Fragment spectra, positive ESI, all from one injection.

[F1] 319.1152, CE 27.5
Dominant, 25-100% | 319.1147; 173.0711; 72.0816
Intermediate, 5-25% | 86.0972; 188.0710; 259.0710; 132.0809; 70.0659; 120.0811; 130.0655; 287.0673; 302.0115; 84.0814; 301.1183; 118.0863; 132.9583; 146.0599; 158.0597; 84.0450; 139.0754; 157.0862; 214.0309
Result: Small ions: 157.0862 C8H13O3+, 146.0599 C9H8NO+, 132.0809 C9H10N+, 130.0655 C9H8N+, 120.0811 C8H10N+, 118.0863 C5H12NO2+, 84.0814 C5H10N+, 84.0450 C4H6NO+. No confident formula. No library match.

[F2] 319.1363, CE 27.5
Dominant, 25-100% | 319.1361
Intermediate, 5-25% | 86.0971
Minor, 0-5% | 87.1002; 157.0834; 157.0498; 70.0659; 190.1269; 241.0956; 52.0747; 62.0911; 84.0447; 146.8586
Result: Precursor loses C6H10O5 to 157.0834. Small ions: 86.0971 C5H12N+, 84.0447 C4H6NO+. No confident formula. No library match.

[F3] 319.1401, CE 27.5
Dominant, 25-100% | 159.0918 [C10H11N2+]; 170.0600 [C11H8NO+]; 302.1135 [C15H16N3O4+ (NH3 lost)]; 132.0810 [C9H10N+]
Intermediate, 5-25% | 234.9901; 319.1355; 86.0971 [C5H12N+]; 130.0652 [C9H8N+]; 72.0816 [C4H10N+]; 285.0875; 87.1004; 87.0558 [C3H7N2O+]; 187.0872 [C11H11N2O+]; 144.0809 [C10H10N+]
Minor, 0-5% | 160.0758 [C10H10NO+]; 287.1347; 230.1139 [C9H16N3O4+ (C6H3N lost)]
Result: [M+H]+ of C15H18N4O4; probably Trp-Asn, NC(=O)CC(NC(=O)C(N)Cc1c[nH]c2ccccc12)C(=O)O or a near isomer. Likely class: Carboxylic acids and derivatives.
Ranked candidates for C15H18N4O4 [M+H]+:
0.76 Trp-Asn, NC(=O)CC(NC(=O)C(N)Cc1c[nH]c2ccccc12)C(=O)O
0.24 not listed

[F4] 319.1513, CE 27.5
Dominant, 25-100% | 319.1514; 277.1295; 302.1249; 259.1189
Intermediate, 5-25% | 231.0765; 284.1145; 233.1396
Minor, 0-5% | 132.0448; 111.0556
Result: Precursor loses NH3 to 302.1249, H2O + NH3 to 284.1145. No confident formula. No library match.

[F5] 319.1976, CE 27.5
Dominant, 25-100% | 319.1976 [C13H27N4O5+ precursor]; 116.0822 [C4H10N3O+]; 118.0502 [C4H8NO3+]; 160.0717 [C5H10N3O3+]; 76.0513; 198.1490 [C11H20NO2+]; 72.0452 [C3H6NO+]
Intermediate, 5-25% | 74.0609 [C3H8NO+]; 301.1881 [C13H25N4O4+ (H2O lost)]; 257.1967 [C12H25N4O2+ (CH2O3 lost)]; 86.0971 [C5H12N+]; 177.0986 [C5H13N4O3+]; 70.0661 [C4H8N+]; 56.0504 [C3H6N+]; 218.1500 [C9H20N3O3+]; 114.0553 [C5H8NO2+]; 200.1395 [C9H18N3O2+]; 182.1544 [C11H20NO+]; 219.1086 [C7H15N4O4+]
Minor, 0-5% | 58.0408; 135.0766 [C4H11N2O3+]; 102.0665 [C3H8N3O+]
Result: Ion formula probably C13H27N4O5+.

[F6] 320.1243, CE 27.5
Dominant, 25-100% | 159.0917 [C10H11N2+]; 303.0975 [C15H15N2O5+ (NH3 lost)]; 144.0809 [C10H10N+]; 132.0809 [C9H10N+]
Intermediate, 5-25% | 170.0600 [C11H8NO+]; 130.0654 [C9H8N+]; 86.0971 [C5H12N+]; 116.0708 [C5H10NO2+]; 320.1242 [C15H18N3O5+ precursor]; 70.0660 [C4H8N+]; 88.0401 [C3H6NO2+]; 189.0876 [C7H13N2O4+]
Minor, 0-5% | 84.0815 [C5H10N+]
Result: [M+H]+ of C15H17N3O5; probably Tryptophyl-Aspartate, NC(Cc1c[nH]c2ccccc12)C(=O)NC(CC(=O)O)C(=O)O or a near isomer. Likely class: Carboxylic acids and derivatives.
Ranked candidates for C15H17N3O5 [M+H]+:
0.70 Tryptophyl-Aspartate, NC(Cc1c[nH]c2ccccc12)C(=O)NC(CC(=O)O)C(=O)O
0.30 not listed

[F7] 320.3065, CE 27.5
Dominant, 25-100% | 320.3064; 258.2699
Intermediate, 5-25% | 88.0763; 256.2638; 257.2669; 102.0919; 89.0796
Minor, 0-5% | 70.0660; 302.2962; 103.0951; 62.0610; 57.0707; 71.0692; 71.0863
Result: Precursor loses H2O to 302.2962. Small ions: 102.0919 C5H12NO+, 88.0763 C4H10NO+. No confident formula. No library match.

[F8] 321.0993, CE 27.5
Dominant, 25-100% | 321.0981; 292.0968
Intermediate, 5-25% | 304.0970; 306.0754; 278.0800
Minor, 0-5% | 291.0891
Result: Tentative formulas, best first: C17H13N4O3+ (78% of fragment height). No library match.

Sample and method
Organism listed for the study: Astragalus membranaceus
Instrument: Q Exactive
Data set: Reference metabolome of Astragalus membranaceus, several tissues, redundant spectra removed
